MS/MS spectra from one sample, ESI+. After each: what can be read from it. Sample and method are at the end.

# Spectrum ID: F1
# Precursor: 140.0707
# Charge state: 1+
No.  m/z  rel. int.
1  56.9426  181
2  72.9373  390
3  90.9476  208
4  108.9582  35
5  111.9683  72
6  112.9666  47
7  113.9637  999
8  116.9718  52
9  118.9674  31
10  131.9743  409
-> Reads as inorganic or metal-containing ion. Retention 0.1 min.

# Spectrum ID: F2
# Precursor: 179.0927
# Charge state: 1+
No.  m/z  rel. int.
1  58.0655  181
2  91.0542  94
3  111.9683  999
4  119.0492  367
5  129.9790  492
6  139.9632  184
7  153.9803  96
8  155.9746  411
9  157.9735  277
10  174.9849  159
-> Ion formula probably C8H11N4O+. A better scan would help confirm this. Some main peaks are unassigned, so the spectrum may be mixed. Retention 0.1 min.

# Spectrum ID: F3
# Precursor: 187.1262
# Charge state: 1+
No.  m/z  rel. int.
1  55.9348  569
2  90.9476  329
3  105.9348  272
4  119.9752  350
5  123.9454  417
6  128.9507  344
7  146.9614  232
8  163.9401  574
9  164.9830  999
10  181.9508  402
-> Reads as inorganic or metal-containing ion. Retention 0.1 min.

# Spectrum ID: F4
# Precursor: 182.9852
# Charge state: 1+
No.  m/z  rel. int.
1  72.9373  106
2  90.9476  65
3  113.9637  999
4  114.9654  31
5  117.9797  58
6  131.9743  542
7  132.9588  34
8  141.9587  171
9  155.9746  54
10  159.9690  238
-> Reads as inorganic or metal-containing ion. Retention 0.1 min.

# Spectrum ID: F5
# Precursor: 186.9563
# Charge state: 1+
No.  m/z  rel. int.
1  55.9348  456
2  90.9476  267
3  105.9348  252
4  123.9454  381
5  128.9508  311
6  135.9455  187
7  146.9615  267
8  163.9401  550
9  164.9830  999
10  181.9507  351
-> Reads as inorganic or metal-containing ion. Retention 0.1 min.

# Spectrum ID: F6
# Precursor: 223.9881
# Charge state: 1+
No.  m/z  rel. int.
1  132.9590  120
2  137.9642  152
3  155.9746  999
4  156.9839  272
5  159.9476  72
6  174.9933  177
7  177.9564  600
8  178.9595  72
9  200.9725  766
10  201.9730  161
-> Reads as inorganic or metal-containing ion. Retention 0.1 min.

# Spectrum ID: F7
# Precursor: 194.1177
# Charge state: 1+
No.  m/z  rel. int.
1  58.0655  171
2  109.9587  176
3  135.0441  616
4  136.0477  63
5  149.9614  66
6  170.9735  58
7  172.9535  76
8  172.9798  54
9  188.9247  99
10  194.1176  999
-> Ion formula probably C11H16NO2+. Retention 0.1 min.
Assigned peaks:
- 58.0655 = C3H8N+
- 135.0441 = C8H7O2+ (C3H9N lost)
- 194.1176 = C11H16NO2+ precursor
Candidates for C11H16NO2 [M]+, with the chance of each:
- (4-carboxyphenyl)methyl-trimethylazanium, C[N+](C)(C)Cc1ccc(C(=O)O)cc1: 26%
- (3-carboxyphenyl)methyl-trimethylazanium, C[N+](C)(C)Cc1cccc(C(=O)O)c1: 3%
- none of these: 71%

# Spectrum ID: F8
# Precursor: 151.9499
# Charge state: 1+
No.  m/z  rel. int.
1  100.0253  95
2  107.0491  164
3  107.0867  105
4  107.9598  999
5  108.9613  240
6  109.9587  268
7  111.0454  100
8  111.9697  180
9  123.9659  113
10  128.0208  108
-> Reads as inorganic or metal-containing ion. A better scan would help confirm this. Retention 0.1 min.

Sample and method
Species: Mus musculus
Mass spectrometer: Q-Exactive
Preparation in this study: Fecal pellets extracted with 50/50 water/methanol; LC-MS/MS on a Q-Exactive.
Setting: On counter
Latitude and longitude as deposited: 32.84 N, 117.26 W
Material: feces
Medium: high-fat diet
Cage: 12
Time: collection 8
Extract: 50/50 water/methanol
Dose: 4 weeks
Treatment: room air control
Genotype: LDLR knockout
Dataset: Mouse Fecal Metabolites
Tags: Mouse, Fecal, Feces
Repository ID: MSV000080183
